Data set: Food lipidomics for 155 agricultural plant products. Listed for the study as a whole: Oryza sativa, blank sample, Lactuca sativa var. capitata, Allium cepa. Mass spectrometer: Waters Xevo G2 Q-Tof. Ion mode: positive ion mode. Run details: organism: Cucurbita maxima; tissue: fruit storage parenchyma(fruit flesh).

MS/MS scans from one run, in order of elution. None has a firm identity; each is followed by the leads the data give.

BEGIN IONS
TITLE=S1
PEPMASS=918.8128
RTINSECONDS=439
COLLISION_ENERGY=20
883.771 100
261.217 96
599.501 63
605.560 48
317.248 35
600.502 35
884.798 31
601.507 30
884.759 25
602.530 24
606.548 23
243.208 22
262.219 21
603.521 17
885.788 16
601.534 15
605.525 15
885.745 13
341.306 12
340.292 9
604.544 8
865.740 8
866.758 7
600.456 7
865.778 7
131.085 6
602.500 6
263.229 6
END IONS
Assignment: Ion formula probably C57H108NO7+. A better scan would help confirm this.

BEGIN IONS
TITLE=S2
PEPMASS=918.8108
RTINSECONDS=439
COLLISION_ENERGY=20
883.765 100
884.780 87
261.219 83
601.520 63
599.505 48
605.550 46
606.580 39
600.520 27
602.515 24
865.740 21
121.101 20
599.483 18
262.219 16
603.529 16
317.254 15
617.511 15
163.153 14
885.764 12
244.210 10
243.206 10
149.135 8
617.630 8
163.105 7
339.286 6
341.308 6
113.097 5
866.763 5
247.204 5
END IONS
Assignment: The ion is C57H108NO7+.

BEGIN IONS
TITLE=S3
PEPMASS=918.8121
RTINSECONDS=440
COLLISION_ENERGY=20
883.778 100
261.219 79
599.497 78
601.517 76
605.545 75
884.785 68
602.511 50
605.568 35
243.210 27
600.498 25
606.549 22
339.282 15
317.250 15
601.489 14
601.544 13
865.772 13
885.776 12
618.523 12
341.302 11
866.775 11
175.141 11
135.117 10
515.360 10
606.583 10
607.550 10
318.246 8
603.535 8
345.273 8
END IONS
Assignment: Ion C57H108NO7+, likely [M+NH4]+ of C57H104O7; structure open. Estimated probability 0.93.
Peak assignments: 135.117: C10H15+; 243.210: C18H27+; 601.517: C39H69O4+; 601.544: C39H71NO3+•; 603.535: C39H71O4+; 606.583: C39H76NO3+; 618.523: C39H70O5+•; 866.775: C53H104NO7+ (loss of C4H4); 883.778: C57H103O6+ (loss of H2O + NH3); 884.785: C57H104O6+•; 885.776: C56H103NO6+•

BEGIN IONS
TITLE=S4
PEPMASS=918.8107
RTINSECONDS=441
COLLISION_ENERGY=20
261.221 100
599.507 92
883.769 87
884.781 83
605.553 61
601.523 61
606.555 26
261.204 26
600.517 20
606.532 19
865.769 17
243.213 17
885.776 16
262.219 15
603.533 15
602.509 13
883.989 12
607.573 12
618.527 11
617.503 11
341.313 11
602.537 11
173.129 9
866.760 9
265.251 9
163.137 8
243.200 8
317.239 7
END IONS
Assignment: Ion formula probably C57H108NO7+.
Peak assignments: 261.221: C18H29O+; 600.517: C35H70NO6+; 601.523: C39H69O4+; 602.537: C35H72NO6+; 603.533: C39H71O4+; 605.553: C39H73O4+; 606.532: C34H72NO7+; 617.503: C38H67NO5+•; 618.527: C35H72NO7+; 865.769: C57H101O5+ (loss of 2 H2O + NH3); 866.760: C56H100NO5+ (loss of CH8O2); 883.769: C57H103O6+ (loss of H2O + NH3); 884.781: C57H104O6+•; 885.776: C56H103NO6+•

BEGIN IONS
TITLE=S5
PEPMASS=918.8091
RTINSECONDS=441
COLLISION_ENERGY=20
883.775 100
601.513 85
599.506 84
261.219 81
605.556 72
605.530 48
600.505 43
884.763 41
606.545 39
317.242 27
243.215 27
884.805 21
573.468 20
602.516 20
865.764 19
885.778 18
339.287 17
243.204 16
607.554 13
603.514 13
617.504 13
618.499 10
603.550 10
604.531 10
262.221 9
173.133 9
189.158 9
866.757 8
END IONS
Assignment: Ion formula probably C57H108NO7+. A better scan would help confirm this.

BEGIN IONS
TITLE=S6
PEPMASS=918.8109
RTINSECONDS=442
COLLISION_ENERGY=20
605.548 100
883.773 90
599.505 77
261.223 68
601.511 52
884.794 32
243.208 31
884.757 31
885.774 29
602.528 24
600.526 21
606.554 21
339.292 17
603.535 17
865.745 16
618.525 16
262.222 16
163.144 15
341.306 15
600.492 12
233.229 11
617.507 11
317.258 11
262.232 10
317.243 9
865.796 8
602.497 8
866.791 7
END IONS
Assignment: Ion formula probably C57H108NO7+. Estimated probability 0.74.
Peak assignments: 261.223: C18H29O+; 339.292: C24H37N+•; 341.306: C21H41O3+; 602.497: C34H68NO7+; 602.528: C39H70O4+•; 603.535: C39H71O4+; 605.548: C39H73O4+; 618.525: C39H70O5+•; 883.773: C57H103O6+ (loss of H2O + NH3); 885.774: C56H103NO6+•

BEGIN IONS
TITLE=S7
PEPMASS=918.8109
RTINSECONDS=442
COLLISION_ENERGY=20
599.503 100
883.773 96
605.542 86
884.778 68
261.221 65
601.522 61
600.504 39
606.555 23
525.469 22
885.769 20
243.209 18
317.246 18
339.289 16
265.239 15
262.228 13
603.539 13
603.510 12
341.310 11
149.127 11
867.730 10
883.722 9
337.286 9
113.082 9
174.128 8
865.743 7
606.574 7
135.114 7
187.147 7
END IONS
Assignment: The ion is C57H108NO7+. Estimated probability 0.98.
Peak assignments: 174.128: C12H16N+; 187.147: C14H19+; 243.209: C18H27+; 261.221: C18H29O+; 262.228: C18H30O+•; 317.246: C21H33O2+; 339.289: C21H39O3+; 601.522: C39H69O4+; 605.542: C38H71NO4+•; 883.773: C57H103O6+ (loss of H2O + NH3); 884.778: C57H104O6+•

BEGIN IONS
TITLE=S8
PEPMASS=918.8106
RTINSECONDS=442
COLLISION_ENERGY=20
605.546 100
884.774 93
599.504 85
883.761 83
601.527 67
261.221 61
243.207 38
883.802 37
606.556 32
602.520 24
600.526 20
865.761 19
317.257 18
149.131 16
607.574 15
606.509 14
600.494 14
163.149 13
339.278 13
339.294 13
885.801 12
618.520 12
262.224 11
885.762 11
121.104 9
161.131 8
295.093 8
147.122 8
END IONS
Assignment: Ion formula probably C57H108NO7+. A better scan would help confirm this.

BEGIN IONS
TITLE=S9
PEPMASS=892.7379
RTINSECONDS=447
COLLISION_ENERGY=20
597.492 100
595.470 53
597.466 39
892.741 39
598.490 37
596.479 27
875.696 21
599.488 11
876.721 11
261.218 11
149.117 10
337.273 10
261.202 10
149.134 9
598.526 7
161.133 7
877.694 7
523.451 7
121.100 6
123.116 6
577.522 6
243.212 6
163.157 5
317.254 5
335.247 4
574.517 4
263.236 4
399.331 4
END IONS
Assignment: The ion is C57H98NO6+. Class: Glycerolipids. A better scan would help confirm this. Estimated probability 0.91.
Peak assignments: 121.100: C9H13+; 123.116: C9H15+; 149.117: C7H17O3+; 161.133: C12H17+; 243.212: C18H27+; 263.236: C18H31O+; 337.273: C21H37O3+; 523.451: C36H59O2+; 595.470: C39H63O4+; 596.479: C39H64O4+•; 599.488: C38H65NO4+•; 876.721: C57H96O6+•; 892.741: precursor

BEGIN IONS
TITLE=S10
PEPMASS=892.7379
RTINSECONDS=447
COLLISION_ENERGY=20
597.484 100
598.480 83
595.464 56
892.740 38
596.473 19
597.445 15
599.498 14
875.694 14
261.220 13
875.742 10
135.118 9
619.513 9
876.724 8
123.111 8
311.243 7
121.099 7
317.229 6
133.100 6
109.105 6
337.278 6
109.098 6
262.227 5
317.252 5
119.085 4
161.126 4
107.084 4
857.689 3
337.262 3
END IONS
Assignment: The ion is C57H98NO6+. A better scan would help confirm this.

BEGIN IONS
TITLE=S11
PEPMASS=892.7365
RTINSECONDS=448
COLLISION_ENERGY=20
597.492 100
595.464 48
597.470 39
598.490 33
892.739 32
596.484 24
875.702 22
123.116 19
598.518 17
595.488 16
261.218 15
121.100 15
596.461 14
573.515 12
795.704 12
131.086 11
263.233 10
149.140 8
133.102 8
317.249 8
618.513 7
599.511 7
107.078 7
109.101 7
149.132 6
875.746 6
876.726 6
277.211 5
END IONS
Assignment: The ion is C57H98NO6+. A better scan would help confirm this.

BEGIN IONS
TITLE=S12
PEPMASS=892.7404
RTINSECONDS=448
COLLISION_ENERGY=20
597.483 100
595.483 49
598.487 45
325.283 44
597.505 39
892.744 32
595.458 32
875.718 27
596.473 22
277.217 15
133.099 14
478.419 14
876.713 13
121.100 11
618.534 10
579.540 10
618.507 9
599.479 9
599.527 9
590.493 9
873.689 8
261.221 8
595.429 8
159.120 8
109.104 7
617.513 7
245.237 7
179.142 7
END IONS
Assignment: The ion is C57H98NO6+. Class: Glycerolipids. Estimated probability 0.92.
Peak assignments: 179.142: C12H19O+; 261.221: C18H29O+; 277.217: C18H29O2+; 478.419: C34H54O+•; 579.540: C40H69NO+•; 590.493: C40H64NO2+; 595.458: C38H61NO4+•; 595.483: C35H65NO6+•; 597.505: C36H69O6+; 599.527: C36H71O6+; 617.513: C39H69O5+; 618.507: C38H68NO5+; 618.534: C43H70O2+•; 875.718: C57H95O6+ (loss of NH3); 876.713: C56H94NO6+ (loss of CH4); 892.744: precursor

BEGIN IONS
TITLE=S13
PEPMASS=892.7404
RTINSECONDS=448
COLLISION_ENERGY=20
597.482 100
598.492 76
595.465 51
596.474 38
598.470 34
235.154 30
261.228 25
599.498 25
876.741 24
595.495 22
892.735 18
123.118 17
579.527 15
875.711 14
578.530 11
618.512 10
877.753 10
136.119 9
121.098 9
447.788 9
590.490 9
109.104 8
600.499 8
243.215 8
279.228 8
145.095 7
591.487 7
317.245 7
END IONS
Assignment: The ion is C57H98NO6+. A better scan would help confirm this.

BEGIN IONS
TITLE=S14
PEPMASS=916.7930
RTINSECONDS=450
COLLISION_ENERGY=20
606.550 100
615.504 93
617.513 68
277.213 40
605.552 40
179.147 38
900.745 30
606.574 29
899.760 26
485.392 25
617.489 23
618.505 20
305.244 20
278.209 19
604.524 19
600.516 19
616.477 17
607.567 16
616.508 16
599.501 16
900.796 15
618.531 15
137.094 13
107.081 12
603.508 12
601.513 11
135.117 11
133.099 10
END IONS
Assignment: Ion formula probably C57H106NO7+. Estimated probability 0.61.
Peak assignments: 135.117: C10H15+; 599.501: C39H67O4+; 600.516: C35H70NO6+; 605.552: C39H73O4+; 606.550: C38H72NO4+; 606.574: C43H74O+•; 607.567: C39H75O4+; 617.513: C39H69O5+; 618.531: C35H72NO7+

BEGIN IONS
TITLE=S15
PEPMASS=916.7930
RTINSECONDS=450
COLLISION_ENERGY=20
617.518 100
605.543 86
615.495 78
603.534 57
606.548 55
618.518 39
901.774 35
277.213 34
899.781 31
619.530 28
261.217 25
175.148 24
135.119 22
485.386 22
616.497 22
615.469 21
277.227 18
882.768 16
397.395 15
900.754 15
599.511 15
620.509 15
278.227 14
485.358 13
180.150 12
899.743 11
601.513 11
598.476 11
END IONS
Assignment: Ion formula probably C57H106NO7+. Estimated probability 0.53.
Peak assignments: 175.148: C13H19+; 485.386: C28H53O6+; 603.534: C39H71O4+; 606.548: C38H72NO4+; 615.495: C39H67O5+; 617.518: C39H69O5+; 618.518: C39H70O5+•; 619.530: C39H71O5+; 882.768: C57H102O6+•; 901.774: C56H103NO7+•

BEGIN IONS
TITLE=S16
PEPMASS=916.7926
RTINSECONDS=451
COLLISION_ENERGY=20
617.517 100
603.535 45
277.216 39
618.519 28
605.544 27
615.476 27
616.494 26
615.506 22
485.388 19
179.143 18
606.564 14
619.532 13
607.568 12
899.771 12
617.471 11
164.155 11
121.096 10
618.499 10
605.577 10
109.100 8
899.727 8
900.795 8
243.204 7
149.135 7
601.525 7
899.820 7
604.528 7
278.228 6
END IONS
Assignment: Ion formula probably C57H106NO7+. Estimated probability 0.74.
Peak assignments: 179.143: C12H19O+; 277.216: C18H29O2+; 485.388: C31H51NO3+•; 603.535: C39H71O4+; 604.528: C38H70NO4+; 607.568: C39H75O4+; 616.494: C38H66NO5+; 617.517: C39H69O5+; 619.532: C39H71O5+; 899.771: C57H103O7+ (loss of NH3)

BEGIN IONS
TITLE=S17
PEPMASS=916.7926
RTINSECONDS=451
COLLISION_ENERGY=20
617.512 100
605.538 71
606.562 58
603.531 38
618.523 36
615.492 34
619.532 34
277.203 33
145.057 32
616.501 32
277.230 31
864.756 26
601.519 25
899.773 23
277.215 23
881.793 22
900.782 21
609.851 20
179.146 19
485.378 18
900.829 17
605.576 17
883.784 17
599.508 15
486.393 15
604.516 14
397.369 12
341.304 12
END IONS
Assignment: Ion formula probably C57H106NO7+. A better scan would help confirm this. Estimated probability 0.71.
Peak assignments: 277.203: C14H29O5+; 277.215: C18H29O2+; 341.304: C21H41O3+; 397.369: C25H49O3+; 485.378: C35H49O+; 486.393: C31H52NO3+; 601.519: C39H69O4+; 603.531: C39H71O4+; 604.516: C34H70NO7+; 617.512: C39H69O5+; 618.523: C39H70O5+•; 619.532: C39H71O5+; 864.756: C57H100O5+•; 899.773: C57H103O7+ (loss of NH3); 900.782: C57H104O7+•

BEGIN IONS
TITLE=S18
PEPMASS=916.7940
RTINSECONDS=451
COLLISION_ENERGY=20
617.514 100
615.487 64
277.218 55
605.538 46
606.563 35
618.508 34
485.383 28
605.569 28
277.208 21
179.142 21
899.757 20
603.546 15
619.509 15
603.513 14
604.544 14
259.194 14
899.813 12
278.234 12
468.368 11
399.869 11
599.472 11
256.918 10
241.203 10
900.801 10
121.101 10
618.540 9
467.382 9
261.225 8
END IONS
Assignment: Ion formula probably C57H106NO7+. A better scan would help confirm this. Estimated probability 0.71.
Peak assignments: 121.101: C9H13+; 179.142: C12H19O+; 259.194: C17H25NO+•; 277.218: C18H29O2+; 278.234: C14H32NO4+; 468.368: C27H50NO5+; 485.383: C28H53O6+; 604.544: C39H72O4+•; 615.487: C38H65NO5+•; 617.514: C39H69O5+; 618.508: C38H68NO5+

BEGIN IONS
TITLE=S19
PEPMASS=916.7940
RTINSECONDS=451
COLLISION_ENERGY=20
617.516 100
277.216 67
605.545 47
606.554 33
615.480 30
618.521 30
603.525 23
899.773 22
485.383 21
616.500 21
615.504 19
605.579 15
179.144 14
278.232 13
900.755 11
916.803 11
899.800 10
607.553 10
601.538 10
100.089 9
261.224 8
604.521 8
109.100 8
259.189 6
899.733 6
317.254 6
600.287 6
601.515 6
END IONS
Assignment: Ion formula probably C57H106NO7+. A better scan would help confirm this. Estimated probability 0.71.
Peak assignments: 109.100: C8H13+; 259.189: C14H27O4+; 277.216: C18H29O2+; 278.232: C14H32NO4+; 485.383: C28H53O6+; 601.538: C36H73O6+; 603.525: C38H69NO4+•; 617.516: C39H69O5+; 899.773: C57H103O7+ (loss of NH3); 899.800: C57H105NO6+•; 916.803: precursor
